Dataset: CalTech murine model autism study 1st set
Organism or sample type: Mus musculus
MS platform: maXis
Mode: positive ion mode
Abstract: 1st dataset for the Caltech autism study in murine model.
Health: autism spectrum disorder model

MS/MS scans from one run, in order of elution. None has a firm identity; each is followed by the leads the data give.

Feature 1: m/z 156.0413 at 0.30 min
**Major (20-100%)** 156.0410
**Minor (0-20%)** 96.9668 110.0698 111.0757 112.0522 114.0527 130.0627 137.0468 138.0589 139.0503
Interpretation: Neutral losses: CO2 to 112.0522, C3H9N to 96.9668.

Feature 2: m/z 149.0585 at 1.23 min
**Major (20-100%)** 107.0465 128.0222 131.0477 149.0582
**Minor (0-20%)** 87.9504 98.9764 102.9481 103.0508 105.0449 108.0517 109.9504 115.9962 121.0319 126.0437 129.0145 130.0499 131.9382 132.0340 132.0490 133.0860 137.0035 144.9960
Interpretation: Tentative composition C9H9O2+.

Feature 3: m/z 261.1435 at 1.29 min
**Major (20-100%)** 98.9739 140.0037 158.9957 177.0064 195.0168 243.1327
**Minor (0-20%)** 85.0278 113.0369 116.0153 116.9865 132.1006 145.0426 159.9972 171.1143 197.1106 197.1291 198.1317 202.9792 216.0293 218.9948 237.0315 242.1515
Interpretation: The ion is C11H21N2O5+. Another ion of the same compound would help confirm this. Much of the strong signal is not assigned to this ion.

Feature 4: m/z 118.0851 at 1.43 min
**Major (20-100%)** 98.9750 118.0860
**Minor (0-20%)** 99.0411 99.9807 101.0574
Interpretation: Tentative composition C5H12NO2+. This scan alone may not settle the call.

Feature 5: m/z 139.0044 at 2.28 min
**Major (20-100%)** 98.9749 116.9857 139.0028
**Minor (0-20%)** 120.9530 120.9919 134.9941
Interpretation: Tentative composition C3H7O4S+.
Assigned peaks: 98.9749 H3O4S+ (loss of C3H4)

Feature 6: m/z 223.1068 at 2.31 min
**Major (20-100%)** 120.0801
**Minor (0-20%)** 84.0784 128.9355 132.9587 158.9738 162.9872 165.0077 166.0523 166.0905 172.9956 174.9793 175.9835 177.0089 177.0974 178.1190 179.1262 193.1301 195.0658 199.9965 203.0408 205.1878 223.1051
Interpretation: Tentatively Glycyl-phenylalanine, NCC(=O)NC(Cc1ccccc1)C(=O)O or a related isomer (C11H14N2O3, [M+H]+).
Possible structures for C11H14N2O3 [M+H]+ (probability): Glycyl-phenylalanine, NCC(=O)NC(Cc1ccccc1)C(=O)O (52%) | none of these (48%)
Assigned peaks: 120.0801 C8H10N+ | 223.1051 C11H15N2O3+ (precursor)

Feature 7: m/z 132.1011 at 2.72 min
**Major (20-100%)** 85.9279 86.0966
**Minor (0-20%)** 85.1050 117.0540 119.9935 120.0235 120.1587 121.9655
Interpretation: Tentative composition C6H14NO2+. This scan alone may not settle the call.

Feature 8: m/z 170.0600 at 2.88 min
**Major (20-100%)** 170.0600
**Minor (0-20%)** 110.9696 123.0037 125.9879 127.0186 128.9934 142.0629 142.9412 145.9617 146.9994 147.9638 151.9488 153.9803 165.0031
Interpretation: Tentative composition C11H8NO+. Another ion of the same compound would help confirm this.

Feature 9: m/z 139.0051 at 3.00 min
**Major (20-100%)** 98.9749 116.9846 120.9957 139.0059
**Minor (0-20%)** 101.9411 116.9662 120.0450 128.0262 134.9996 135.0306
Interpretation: Tentative composition C3H7O4S+.
Assigned peaks: 98.9749 H3O4S+ (loss of C3H4) | 120.9957 C3H5O3S+ (loss of H2O) | 139.0059 C3H7O4S+ (precursor)

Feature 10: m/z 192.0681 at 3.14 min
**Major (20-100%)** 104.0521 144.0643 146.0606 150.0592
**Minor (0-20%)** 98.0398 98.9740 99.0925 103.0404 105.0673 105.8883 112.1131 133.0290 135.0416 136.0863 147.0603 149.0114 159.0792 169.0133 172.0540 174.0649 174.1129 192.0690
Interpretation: Tentative composition C7H14NO3S+. This spectrum alone may not be enough to confirm it.

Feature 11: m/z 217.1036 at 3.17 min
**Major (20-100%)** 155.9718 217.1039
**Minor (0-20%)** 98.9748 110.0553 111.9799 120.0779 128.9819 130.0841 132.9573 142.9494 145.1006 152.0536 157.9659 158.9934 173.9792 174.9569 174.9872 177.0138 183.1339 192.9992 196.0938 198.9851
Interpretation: Fragments with one fitting formula: 145.1006 C11H13+.

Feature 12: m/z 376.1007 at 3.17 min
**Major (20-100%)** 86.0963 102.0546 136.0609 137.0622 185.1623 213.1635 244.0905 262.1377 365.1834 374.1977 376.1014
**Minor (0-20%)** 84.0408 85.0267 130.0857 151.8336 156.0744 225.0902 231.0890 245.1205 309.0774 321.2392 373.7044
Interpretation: The ion is C12H19N5O7P+. This scan alone may not settle the call.

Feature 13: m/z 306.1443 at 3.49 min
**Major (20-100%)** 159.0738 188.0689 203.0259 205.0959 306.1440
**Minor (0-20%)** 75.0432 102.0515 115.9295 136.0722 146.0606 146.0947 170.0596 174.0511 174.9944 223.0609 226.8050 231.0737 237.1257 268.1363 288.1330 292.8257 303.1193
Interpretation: Tentative composition C15H20N3O4+.

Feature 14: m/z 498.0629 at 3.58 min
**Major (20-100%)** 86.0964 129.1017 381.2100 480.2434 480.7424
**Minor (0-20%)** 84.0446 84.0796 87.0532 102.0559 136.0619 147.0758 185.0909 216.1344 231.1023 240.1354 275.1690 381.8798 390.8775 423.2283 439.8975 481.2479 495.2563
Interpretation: Fragments with one fitting formula: 86.0964 C5H12N+, 84.0796 C5H10N+, 84.0446 C4H6NO+.

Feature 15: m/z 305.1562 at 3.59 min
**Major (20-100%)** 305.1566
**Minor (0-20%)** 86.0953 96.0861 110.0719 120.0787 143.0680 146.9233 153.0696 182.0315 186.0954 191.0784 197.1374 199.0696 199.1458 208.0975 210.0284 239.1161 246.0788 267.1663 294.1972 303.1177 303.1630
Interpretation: Fragments with one fitting formula: 86.0953 C5H12N+.

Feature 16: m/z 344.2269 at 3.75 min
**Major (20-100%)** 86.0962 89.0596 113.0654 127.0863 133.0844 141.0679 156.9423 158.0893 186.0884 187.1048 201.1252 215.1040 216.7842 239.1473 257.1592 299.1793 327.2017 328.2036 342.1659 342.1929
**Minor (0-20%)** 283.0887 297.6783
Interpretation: Tentative composition C14H34NO8+. Much of the strong signal is not assigned to this ion.

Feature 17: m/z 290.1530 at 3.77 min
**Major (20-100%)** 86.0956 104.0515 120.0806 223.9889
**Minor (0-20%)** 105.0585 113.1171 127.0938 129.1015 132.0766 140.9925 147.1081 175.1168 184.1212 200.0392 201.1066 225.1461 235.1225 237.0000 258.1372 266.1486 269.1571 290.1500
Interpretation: Fragments with one fitting formula: 120.0806 C8H10N+, 86.0956 C5H12N+. Tentative formulas, best first: C12H24N3O3S+, score 0.09.

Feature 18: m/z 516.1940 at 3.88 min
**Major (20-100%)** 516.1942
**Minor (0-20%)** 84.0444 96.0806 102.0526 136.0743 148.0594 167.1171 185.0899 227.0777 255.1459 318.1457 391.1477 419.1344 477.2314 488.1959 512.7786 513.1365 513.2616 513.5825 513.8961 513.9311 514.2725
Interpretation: Neutral losses: CO to 488.1959. Fragments with one fitting formula: 96.0806 C6H10N+, 84.0444 C4H6NO+.

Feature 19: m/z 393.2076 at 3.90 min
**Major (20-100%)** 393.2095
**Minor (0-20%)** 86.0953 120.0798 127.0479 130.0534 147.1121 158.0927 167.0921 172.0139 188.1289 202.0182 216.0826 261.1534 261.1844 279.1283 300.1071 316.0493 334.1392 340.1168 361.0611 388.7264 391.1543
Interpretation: Fragments with one fitting formula: 120.0798 C8H10N+, 86.0953 C5H12N+.

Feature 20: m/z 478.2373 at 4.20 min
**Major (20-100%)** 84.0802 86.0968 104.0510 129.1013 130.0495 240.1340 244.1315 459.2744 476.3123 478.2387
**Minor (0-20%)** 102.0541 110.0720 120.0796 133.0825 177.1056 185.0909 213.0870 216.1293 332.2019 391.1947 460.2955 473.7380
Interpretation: Fragments with one fitting formula: 130.0495 C5H8NO3+, 120.0796 C8H10N+, 102.0541 C4H8NO2+, 86.0968 C5H12N+, 84.0802 C5H10N+.

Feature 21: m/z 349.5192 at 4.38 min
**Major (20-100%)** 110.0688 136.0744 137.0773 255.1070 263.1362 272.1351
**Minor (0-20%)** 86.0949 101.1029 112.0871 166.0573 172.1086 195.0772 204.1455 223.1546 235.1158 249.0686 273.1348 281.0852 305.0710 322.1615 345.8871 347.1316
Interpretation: Fragments with one fitting formula: 86.0949 C5H12N+.

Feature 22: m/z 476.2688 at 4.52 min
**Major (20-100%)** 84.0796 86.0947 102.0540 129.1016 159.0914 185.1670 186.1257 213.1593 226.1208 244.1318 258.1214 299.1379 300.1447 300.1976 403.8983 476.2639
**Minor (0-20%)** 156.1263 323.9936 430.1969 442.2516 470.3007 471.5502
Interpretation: Fragments with one fitting formula: 102.0540 C4H8NO2+, 86.0947 C5H12N+, 84.0796 C5H10N+.
